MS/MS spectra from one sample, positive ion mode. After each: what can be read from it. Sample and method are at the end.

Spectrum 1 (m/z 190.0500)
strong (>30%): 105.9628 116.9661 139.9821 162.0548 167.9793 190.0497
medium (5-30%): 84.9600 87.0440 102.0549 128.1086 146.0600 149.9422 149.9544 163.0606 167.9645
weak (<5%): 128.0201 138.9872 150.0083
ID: Ion formula C10H8NO3+; adduct and structure open. A better scan would help confirm this. Some main peaks are unassigned, so the spectrum may be mixed. RT = 76 s

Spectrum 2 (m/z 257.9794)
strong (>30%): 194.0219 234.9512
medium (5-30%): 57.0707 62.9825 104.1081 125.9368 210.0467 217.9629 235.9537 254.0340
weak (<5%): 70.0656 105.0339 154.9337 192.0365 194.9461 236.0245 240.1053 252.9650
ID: Precursor loses C5H8O4 to 125.9368. Fragments with one fitting formula: 57.0707 C4H9+. RT = 76 s

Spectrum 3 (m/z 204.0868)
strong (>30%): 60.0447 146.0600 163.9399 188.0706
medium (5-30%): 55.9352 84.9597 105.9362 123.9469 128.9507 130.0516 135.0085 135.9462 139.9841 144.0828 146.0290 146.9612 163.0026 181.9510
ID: Ion formula probably C8H14NO5+. The call may need more than this one scan. Some main peaks are unassigned, so the spectrum may be mixed. RT = 77 s

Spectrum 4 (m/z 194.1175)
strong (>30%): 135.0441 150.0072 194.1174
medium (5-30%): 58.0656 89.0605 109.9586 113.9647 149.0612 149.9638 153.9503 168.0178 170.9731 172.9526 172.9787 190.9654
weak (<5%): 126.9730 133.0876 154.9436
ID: Ion formula probably C11H16NO2+. RT = 77 s

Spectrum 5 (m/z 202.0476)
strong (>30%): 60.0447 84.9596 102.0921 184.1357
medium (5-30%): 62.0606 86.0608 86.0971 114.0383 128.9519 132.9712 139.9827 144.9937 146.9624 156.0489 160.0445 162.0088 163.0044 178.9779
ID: Ion formula C9H9NNaO3+; adduct and structure open. This ion alone may not settle the call. Some main peaks are unassigned, so the spectrum may be mixed. RT = 77 s

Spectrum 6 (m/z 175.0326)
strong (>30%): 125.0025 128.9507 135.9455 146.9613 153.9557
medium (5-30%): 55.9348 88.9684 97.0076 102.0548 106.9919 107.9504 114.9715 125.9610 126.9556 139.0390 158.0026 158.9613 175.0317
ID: Unassigned. RT = 79 s

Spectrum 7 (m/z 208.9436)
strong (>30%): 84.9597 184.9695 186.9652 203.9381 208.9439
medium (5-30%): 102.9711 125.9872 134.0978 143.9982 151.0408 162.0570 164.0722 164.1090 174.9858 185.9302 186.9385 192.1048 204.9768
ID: Reads as inorganic or metal-containing ion. RT = 79 s

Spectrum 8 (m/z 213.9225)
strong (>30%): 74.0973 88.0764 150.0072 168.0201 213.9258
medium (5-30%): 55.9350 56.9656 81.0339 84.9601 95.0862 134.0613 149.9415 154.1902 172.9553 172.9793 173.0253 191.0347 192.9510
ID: Reads as inorganic or metal-containing ion. A better scan would help confirm this. RT = 83 s

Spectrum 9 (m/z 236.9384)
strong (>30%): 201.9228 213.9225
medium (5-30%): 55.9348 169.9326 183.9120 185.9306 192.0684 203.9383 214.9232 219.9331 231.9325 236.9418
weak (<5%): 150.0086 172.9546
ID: Reads as inorganic or metal-containing ion. RT = 85 s

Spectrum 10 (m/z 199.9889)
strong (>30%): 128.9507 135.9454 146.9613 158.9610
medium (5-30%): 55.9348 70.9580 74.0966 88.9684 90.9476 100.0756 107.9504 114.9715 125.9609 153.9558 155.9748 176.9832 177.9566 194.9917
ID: Reads as inorganic or metal-containing ion. RT = 86 s

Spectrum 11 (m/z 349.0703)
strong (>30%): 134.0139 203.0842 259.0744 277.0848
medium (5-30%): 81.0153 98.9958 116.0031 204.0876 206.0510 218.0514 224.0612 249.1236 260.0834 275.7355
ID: Candidate ion formulas, none certain: C12H17N2O8S+ 0.43. RT = 87 s

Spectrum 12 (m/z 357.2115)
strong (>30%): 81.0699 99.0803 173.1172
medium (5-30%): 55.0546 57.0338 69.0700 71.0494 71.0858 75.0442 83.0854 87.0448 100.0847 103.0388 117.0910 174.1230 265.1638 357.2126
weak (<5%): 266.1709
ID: Tentatively CCC(COCC(O)CO)(COCC(O)CO)COCC(O)CO (C15H32O9, [M+H]+). Likely class: Glycerolipids. RT = 87 s.
Structure candidates for C15H32O9 [M+H]+, most likely first: CCC(COCC(O)CO)(COCC(O)CO)COCC(O)CO 54%; 3-[5,6-bis(2,3-dihydroxypropoxy)hexoxy]propane-1,2-diol, OCC(O)COCCCCC(COCC(O)CO)OCC(O)CO 4%; CCC(COC(CO)CO)(COC(CO)CO)COC(CO)CO (in silico) 4%; none of these 38%
Peak formulas, by exact mass: 55.0546 C4H7+; 57.0338 C3H5O+; 69.0700 C5H9+; 71.0494 C4H7O+; 71.0858 C5H11+; 75.0442 C3H7O2+; 81.0699 C6H9+; 83.0854 C6H11+; 87.0448 C4H7O2+; 99.0803 C6H11O+; 103.0388 C4H7O3+; 117.0910 C6H13O2+; 173.1172 C9H17O3+ (loss of C6H16O6); 265.1638 C12H25O6+ (loss of C3H8O3); 357.2126 C15H33O9+ precursor

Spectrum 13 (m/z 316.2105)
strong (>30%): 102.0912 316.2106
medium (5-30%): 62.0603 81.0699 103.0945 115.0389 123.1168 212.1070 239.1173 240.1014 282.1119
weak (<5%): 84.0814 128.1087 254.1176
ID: Ion formula probably C16H30NO5+. A better scan would help confirm this. RT = 87 s.
Peak formulas, by exact mass: 62.0603 C2H8NO+; 81.0699 C6H9+; 102.0912 C5H12NO+; 115.0389 C5H7O3+; 123.1168 C9H15+ (loss of C7H15NO5); 316.2106 C16H30NO5+ precursor

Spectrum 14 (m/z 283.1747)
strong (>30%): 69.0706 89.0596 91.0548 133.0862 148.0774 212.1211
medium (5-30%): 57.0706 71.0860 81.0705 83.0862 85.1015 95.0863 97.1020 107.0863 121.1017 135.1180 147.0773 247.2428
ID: [M+H]+ of C12H26O7, probably Hexaethylene glycol, OCCOCCOCCOCCOCCOCCO. A better scan would help confirm this. RT = 88 s.
Structure candidates for C12H26O7 [M+H]+, most likely first: Hexaethylene glycol, OCCOCCOCCOCCOCCOCCO 78%; none of these 22%
Peak formulas, by exact mass: 57.0706 C4H9+; 69.0706 C5H9+; 71.0860 C5H11+; 81.0705 C6H9+; 83.0862 C6H11+; 85.1015 C6H13+ (loss of C6H14O7); 89.0596 C4H9O2+ (loss of C8H18O5); 91.0548 C7H7+ (loss of C5H20O7); 95.0863 C7H11+ (loss of C5H16O7); 97.1020 C7H13+ (loss of C5H14O7); 107.0863 C8H11+ (loss of C4H16O7); 121.1017 C9H13+ (loss of C3H14O7); 133.0862 C6H13O3+ (loss of C6H14O4)

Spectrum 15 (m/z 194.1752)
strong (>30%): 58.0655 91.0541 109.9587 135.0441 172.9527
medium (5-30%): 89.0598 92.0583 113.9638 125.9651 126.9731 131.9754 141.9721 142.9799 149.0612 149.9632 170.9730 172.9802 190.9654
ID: Ion formula probably C9H24NO3+. The call may need more than this one scan. RT = 88 s

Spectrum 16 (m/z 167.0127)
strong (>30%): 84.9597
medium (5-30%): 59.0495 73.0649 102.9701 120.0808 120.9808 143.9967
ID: Reads as inorganic or metal-containing ion. RT = 89 s

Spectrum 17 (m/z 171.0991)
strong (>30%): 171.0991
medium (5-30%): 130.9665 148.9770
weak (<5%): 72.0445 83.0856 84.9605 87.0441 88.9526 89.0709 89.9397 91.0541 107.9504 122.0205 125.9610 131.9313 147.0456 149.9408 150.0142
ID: Not annotated. RT = 89 s

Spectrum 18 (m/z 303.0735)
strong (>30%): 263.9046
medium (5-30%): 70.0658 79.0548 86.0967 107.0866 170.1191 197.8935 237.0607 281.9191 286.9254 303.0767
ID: Ion formula C13H16KN2O4+; adduct and structure open. This ion alone may not settle the call. Some main peaks are unassigned, so the spectrum may be mixed. RT = 91 s

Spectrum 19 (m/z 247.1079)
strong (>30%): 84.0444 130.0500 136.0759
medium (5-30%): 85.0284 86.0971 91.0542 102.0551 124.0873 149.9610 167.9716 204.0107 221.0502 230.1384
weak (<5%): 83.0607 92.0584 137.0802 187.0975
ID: [M+H-H2O]+ of C13H16N2O4, probably Phenylacetylglutamine, NC(=O)CCC(NC(=O)Cc1ccccc1)C(=O)O. Likely class: Carboxylic acids and derivatives. RT = 91 s.
Structure candidates, most likely first: Phenylacetylglutamine, NC(=O)CCC(NC(=O)Cc1ccccc1)C(=O)O as [M+H-H2O]+ 87%; Antineoplaston A10, O=C1CCC(NC(=O)Cc2ccccc2)C(=O)N1 as [M+H]+ 7%; none of these 6%
Peak formulas, by exact mass: 83.0607 C4H7N2+ (loss of C9H8O3); 84.0444 C4H6NO+ (loss of C9H9NO2); 85.0284 C4H5O2+ (loss of C9H10N2O); 91.0542 C7H7+ benzyl/tropylium; 102.0551 C4H8NO2+ (loss of C9H7NO); 130.0500 C5H8NO3+ (loss of C8H7N); 136.0759 C8H10NO+ (loss of C5H5NO2)

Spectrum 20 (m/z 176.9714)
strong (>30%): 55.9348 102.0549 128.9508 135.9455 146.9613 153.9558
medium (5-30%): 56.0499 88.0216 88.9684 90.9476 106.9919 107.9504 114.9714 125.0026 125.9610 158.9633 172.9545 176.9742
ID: Reads as inorganic or metal-containing ion. RT = 91 s

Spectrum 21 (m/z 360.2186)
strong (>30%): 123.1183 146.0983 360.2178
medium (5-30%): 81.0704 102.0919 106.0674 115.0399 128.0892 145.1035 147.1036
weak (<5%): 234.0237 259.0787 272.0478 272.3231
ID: Fragments with one fitting formula: 115.0399 C5H7O3+, 102.0919 C5H12NO+, 81.0704 C6H9+. RT = 92 s

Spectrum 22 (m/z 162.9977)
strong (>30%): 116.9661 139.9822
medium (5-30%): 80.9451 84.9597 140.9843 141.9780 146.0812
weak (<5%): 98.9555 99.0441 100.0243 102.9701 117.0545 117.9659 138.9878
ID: Reads as inorganic or metal-containing ion. A better scan would help confirm this. RT = 93 s

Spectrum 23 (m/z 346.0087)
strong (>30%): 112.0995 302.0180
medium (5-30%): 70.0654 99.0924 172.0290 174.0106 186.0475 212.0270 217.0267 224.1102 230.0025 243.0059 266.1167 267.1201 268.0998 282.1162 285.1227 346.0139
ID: Precursor loses CO2 to 302.0180. Fragments with one fitting formula: 99.0924 C5H11N2+, 70.0654 C4H8N+. RT = 95 s

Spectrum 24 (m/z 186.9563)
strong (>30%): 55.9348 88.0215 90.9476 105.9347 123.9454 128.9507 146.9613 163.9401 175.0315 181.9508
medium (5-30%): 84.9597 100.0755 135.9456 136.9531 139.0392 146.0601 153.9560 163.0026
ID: Reads as inorganic or metal-containing ion. RT = 95 s

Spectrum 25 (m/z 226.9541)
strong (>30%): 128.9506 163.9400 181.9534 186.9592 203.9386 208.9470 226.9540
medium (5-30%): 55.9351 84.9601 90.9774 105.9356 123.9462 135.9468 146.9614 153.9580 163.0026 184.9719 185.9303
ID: Reads as inorganic or metal-containing ion. RT = 97 s

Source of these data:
Species: Homo sapiens
Acquired on: Q Exactive
Preparation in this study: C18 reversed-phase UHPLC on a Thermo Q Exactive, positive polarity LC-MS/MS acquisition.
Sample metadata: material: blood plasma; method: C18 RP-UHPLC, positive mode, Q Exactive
Study: ONR HumanStudy
Keywords: Sleep
